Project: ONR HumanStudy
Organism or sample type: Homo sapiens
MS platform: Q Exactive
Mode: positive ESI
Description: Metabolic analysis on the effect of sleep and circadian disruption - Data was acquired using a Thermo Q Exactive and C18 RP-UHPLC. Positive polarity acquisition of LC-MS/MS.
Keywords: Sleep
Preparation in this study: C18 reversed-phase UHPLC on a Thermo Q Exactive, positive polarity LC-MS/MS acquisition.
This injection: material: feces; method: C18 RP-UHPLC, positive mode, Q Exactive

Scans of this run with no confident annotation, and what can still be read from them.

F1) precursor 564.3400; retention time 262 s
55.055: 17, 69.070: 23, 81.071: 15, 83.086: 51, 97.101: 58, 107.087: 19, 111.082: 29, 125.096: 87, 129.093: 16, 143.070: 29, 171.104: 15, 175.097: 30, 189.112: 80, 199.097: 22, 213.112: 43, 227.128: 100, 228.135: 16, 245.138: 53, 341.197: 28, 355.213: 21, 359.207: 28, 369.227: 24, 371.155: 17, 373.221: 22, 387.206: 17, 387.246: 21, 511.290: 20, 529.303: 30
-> Fragments: 227.128 C12H19O4+, 125.096 C8H13O+. Ion formula probably C27H50NO11+.

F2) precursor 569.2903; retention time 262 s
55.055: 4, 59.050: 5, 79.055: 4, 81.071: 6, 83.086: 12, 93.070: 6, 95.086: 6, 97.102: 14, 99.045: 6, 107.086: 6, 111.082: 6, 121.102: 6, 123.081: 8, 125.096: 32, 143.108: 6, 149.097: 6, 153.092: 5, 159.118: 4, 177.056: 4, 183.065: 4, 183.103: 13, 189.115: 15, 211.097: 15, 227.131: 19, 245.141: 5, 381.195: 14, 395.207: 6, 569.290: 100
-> Ion formula probably C27H46NaO11+.

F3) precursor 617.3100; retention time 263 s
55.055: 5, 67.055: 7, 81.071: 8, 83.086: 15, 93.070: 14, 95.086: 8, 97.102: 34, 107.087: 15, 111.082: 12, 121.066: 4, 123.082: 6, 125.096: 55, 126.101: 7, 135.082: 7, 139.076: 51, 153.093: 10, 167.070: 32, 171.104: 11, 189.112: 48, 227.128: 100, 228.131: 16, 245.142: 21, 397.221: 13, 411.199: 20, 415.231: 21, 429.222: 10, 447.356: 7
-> Ion formula probably C30H49O13+.

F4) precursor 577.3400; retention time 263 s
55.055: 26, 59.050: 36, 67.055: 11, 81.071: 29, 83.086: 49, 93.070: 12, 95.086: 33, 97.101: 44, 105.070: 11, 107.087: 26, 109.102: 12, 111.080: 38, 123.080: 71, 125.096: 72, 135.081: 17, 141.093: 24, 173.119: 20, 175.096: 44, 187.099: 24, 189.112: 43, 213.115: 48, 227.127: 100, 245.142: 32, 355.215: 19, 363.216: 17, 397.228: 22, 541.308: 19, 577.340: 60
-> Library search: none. No formula scored well. By mass alone: 107.087 C8H11+, 97.101 C7H13+, 95.086 C7H11+, 93.070 C7H9+, 83.086 C6H11+, 81.071 C6H9+, 59.050 C3H7O+, 55.055 C4H7+.

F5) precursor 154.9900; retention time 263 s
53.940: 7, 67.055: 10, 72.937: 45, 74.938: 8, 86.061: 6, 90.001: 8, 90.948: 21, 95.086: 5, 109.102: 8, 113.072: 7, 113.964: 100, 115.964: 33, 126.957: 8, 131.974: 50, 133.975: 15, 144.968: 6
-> Likely inorganic or metal-containing ion.

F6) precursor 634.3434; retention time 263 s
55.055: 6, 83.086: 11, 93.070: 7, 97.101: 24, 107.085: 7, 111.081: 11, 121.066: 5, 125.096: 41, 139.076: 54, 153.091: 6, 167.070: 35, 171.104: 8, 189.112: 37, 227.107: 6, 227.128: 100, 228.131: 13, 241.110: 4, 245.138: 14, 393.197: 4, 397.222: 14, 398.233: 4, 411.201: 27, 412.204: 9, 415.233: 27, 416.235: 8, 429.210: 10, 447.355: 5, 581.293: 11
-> Peaks explained: 227.128 C12H19O4+, 139.076 C8H11O2+. Ion formula probably C30H52NO13+.

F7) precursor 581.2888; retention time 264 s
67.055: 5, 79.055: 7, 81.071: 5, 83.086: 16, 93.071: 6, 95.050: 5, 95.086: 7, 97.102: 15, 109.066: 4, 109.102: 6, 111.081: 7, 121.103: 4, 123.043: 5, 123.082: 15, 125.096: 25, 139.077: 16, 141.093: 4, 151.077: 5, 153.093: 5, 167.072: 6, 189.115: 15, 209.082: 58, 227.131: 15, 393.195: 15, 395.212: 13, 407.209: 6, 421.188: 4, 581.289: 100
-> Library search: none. No formula scored well. By mass alone: 123.082 C8H11O+, 109.102 C8H13+, 97.102 C7H13+, 95.086 C7H11+, 93.071 C7H9+, 83.086 C6H11+, 81.071 C6H9+, 79.055 C6H7+.

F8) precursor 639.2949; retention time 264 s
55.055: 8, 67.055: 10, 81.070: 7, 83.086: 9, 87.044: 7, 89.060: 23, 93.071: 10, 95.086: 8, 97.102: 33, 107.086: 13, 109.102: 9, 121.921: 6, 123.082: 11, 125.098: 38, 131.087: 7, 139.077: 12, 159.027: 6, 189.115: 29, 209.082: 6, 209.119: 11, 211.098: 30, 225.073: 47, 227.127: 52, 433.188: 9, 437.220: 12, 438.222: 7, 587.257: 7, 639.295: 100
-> Ion formula probably C30H48NaO13+.
